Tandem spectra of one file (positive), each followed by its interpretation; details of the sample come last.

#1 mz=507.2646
388.2066 4
285.1556 4
263.1392 4
255.1699 9 C13H23N2O3+
228.1343 8 C10H18N3O3+
227.1755 17 C12H23N2O2+
215.1393 3
213.1632 5 C16H21+
213.0874 5 C9H13N2O4+
211.1081 4
201.1238 4
186.1243 5 C8H16N3O2+
185.1650 10 C10H21N2O+
185.0927 5 C8H13N2O3+
183.1156 4 C14H15+
177.1024 6 C10H13N2O+
136.0760 14 C8H10NO+
130.0865 4
130.0500 3
129.1023 11 C6H13N2O+
128.1072 17 C7H14NO+
120.0809 25 C8H10N+
116.0707 10 C5H10NO2+
114.0915 10 C6H12NO+
110.0714 7 C5H8N3+
102.0550 5 C4H8NO2+
101.0711 4
88.0393 4
87.0998 4
86.0965 100 C5H12N+
84.0809 15 C5H10N+
84.0445 7 C4H6NO+
74.0603 4
72.0811 39 C4H10N+
70.0655 37 C4H8N+
58.0656 5 C3H8N+
Best ion formula, uncertain: C21H39N4O10+. Another ion of the same compound would help confirm this. (p = 0.82). Retention 2.1 min.

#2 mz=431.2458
243.1334 4
228.1344 3
219.1373 4 C14H19O2+
215.1389 6 C10H19N2O3+
201.1235 7 C9H17N2O3+
197.1290 4
189.1236 4
187.1083 3
185.1651 5 C10H21N2O+
185.1289 4
183.1131 4
173.1285 4
171.1129 4
159.1151 3
157.1335 4 C8H17N2O+
148.0608 4
143.1183 6 C7H15N2O+
141.1025 6 C7H13N2O+
136.0759 4
132.1023 4
130.0865 5 C6H12NO2+
129.1025 15 C6H13N2O+
120.0809 9 C8H10N+
116.0708 9 C5H10NO2+
110.0715 6 C5H8N3+
104.0529 4
102.0550 5 C4H8NO2+
101.0711 4
87.0998 6
86.0965 100 C5H12N+
84.0809 18 C5H10N+
84.0446 8 C4H6NO+
74.0604 6 C3H8NO+
72.0811 30 C4H10N+
70.0655 27 C4H8N+
56.0500 3
[M+H]+ of C19H34N4O7; a weak lead is CCC(C)C(N)C(=O)NC(C)C(=O)NC(C(=O)NC(CCC(=O)O)C(=O)O)C(C)C or something close to it. (p = 0.51). Retention 2.0 min.

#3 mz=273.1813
273.1807 100 C13H25N2O4+ (precursor)
256.1768 2
256.1164 4
255.1701 16 C13H23N2O3+ (H2O lost)
255.1126 19
237.1609 5 C13H21N2O2+ (2 H2O lost)
219.1499 9 C13H19N2O+ (3 H2O lost)
211.1362 3
210.1489 6 C12H20NO2+ (CH5NO2 lost)
210.1150 2
209.1074 8
202.0867 5
193.1252 3
184.1334 3 C10H18NO2+ (C3H7NO2 lost)
182.1541 3 C11H20NO+ (C2H5NO3 lost)
159.0917 5 C10H11N2+ (C3H14O4 lost)
156.0792 2
146.1196 3
130.0863 2 C6H12NO2+ (C7H13NO2 lost)
130.0654 2 C9H8N+ (C4H17NO4 lost)
129.1023 4 C6H13N2O+ (C7H12O3 lost)
128.0710 2 C6H10NO2+ (C7H15NO2 lost)
125.0965 3 C8H13O+ (C5H12N2O3 lost)
120.0810 4 C8H10N+ (C5H15NO4 lost)
116.0707 3 C5H10NO2+ (C8H15NO2 lost)
110.0716 3
106.0653 2 C7H8N+ (C6H17NO4 lost)
100.0757 4 C5H10NO+ (C8H15NO3 lost)
86.0965 25 C5H12N+ (C8H13NO4 lost)
84.0809 11 C5H10N+ (C8H15NO4 lost)
84.0446 4 C4H6NO+ (C9H19NO3 lost)
81.0701 2 C6H9+ (C7H16N2O4 lost)
81.0337 2 C5H5O+ (C8H20N2O3 lost)
72.0811 8 C4H10N+
70.0654 29 C4H8N+
69.0703 3 C5H9+
Best ion formula, uncertain: C13H25N2O4+. (p = 0.78). Retention 2.1 min.

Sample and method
Organism or sample type: Mus musculus
Acquired on: Q-Exactive
Preparation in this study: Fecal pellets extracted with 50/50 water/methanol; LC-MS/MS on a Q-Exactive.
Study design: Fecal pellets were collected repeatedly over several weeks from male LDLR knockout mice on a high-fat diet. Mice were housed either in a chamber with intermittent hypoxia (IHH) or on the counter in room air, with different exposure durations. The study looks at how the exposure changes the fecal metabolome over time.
Sample metadata: setting: On counter; extract: 50/50 water/methanol; time: collection 1; treatment: room air control; material: feces; dose: 8 weeks; latitude and longitude as deposited: 32.84 N, 117.26 W; genotype: LDLR knockout; medium: high-fat diet; cage: 3
Project: Mouse Fecal Metabolites
